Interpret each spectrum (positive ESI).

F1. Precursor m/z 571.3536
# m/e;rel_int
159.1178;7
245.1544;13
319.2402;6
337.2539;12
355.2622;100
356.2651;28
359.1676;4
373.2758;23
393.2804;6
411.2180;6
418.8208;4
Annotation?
Composition C30H51O10+; not identified further. A better scan would help confirm this. Some main peaks are unassigned, so the spectrum may be mixed. Eluted at 4.8 min.

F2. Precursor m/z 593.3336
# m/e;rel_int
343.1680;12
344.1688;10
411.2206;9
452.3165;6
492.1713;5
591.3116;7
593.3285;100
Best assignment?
Best ion formula, uncertain: C30H50NaO10+. Another ion of the same compound would help confirm this. Eluted at 4.8 min.

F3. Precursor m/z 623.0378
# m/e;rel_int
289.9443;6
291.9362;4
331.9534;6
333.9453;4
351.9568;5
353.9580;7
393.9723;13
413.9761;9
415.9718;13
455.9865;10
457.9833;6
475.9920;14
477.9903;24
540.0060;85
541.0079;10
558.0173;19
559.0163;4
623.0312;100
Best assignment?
Reads as inorganic or metal-containing ion. A better scan would help confirm this. (p = 0.78). Eluted at 4.8 min.

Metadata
Source: Homo sapiens
Mass spectrometer: maXis
Preparation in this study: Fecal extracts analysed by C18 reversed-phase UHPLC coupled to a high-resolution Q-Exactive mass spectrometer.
Clinical group: healthy
Material: feces
Data set: IBD Severity Part 2 Human Samples
Keywords: Human, IBD, Fecal, Serum
